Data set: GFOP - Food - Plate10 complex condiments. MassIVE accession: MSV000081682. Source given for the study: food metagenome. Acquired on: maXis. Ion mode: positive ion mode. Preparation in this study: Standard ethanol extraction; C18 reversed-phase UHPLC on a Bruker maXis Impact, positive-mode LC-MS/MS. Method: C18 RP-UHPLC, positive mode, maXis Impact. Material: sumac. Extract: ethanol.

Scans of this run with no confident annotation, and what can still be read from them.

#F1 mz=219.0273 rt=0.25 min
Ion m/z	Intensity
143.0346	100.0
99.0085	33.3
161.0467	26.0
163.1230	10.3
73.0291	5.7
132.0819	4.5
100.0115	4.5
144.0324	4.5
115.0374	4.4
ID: Low-mass fragments fit 99.0085 C4H3O3+, 73.0291 C3H5O2+.

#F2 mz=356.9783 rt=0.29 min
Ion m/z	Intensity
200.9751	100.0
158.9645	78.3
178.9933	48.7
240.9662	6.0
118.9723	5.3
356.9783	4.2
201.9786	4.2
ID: Likely inorganic or metal-containing ion. Estimated probability 0.80.

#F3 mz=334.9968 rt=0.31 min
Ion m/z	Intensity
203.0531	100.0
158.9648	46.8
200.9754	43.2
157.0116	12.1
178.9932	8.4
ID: Likely inorganic or metal-containing ion. Estimated probability 0.80.

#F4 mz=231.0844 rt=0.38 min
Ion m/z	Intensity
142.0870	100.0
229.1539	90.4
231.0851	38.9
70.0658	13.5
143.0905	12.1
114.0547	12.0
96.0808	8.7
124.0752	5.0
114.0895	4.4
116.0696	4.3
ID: Low-mass fragments fit 114.0547 C5H8NO2+, 96.0808 C6H10N+, 70.0658 C4H8N+.

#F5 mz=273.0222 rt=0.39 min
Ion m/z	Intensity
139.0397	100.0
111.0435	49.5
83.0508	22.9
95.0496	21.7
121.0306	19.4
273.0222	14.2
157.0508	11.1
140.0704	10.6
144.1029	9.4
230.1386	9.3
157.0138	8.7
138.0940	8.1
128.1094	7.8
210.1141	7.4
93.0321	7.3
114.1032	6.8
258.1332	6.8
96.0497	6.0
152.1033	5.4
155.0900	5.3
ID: Candidate ion formulas, none certain: C9H10ClN4O2S+, score 0.09.

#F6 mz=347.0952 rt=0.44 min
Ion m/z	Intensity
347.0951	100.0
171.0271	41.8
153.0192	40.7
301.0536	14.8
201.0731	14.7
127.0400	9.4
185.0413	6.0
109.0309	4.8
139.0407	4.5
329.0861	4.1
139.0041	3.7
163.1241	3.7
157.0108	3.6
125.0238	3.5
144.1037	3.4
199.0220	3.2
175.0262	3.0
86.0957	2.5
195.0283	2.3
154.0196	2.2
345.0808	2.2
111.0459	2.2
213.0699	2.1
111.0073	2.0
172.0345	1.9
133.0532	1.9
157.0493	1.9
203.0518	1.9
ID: Best ion formula, uncertain: C12H20NaO10+. Estimated probability 0.63.
Annotated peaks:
  111.0073 = C5H3O3+
  125.0238 = C6H5O3+
  157.0108 = C4H6NaO5+
  157.0493 = C7H9O4+
  171.0271 = C5H8NaO5+
  185.0413 = C6H10NaO5+
  195.0283 = C9H7O5+
  199.0220 = C6H8NaO6+
  201.0731 = C7H14NaO5+
  203.0518 = C6H12NaO6+
  301.0536 = C10H14NaO9+ (C2H6O lost)
  329.0861 = C12H18NaO9+ (H2O lost)
  347.0951 = C12H20NaO10+ precursor

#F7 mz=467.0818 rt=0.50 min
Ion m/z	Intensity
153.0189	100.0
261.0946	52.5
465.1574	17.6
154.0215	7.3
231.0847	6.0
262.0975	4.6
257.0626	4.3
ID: [M+H-H2O]+ of C20H20O14; a weak lead is O=C(OCC1OC(OC(=O)c2cc(O)c(O)c(O)c2)C(O)C(O)C1O)c1cc(O)c(O)c(O)c1 or something close to it. Estimated probability 0.62.
Chance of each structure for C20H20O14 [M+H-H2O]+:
  O=C(OCC1OC(OC(=O)c2cc(O)c(O)c(O)c2)C(O)C(O)C1O)c1cc(O)c(O)c(O)c1, p=27%
  O=C(OCC1OC(O)C(O)C(OC(=O)c2cc(O)c(O)c(O)c2)C1O)c1cc(O)c(O)c(O)c1, p=4%
  other, p=69%
Annotated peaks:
  153.0189 = C7H5O4+

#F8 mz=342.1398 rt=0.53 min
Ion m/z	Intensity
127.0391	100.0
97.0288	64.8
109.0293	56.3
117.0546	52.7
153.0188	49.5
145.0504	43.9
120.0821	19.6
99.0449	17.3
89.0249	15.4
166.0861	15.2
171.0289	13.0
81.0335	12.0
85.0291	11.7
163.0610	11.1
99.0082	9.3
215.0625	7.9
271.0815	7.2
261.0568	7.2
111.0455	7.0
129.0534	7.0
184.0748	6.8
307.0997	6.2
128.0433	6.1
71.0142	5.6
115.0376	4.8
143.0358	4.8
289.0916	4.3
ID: Best ion formula, uncertain: C12H24NO10+. Estimated probability 0.79.
Annotated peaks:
  81.0335 = C5H5O+
  85.0291 = C4H5O2+
  97.0288 = C5H5O2+
  99.0082 = C4H3O3+
  99.0449 = C5H7O2+
  109.0293 = C6H5O2+
  117.0546 = C5H9O3+
  127.0391 = C6H7O3+
  145.0504 = C6H9O4+
  153.0188 = C7H5O4+
  163.0610 = C6H11O5+
  166.0861 = C9H12NO2+
  171.0289 = C7H7O5+
  271.0815 = C12H15O7+ (H9NO3 lost)
  289.0916 = C12H17O8+ (2 H2O + NH3 lost)
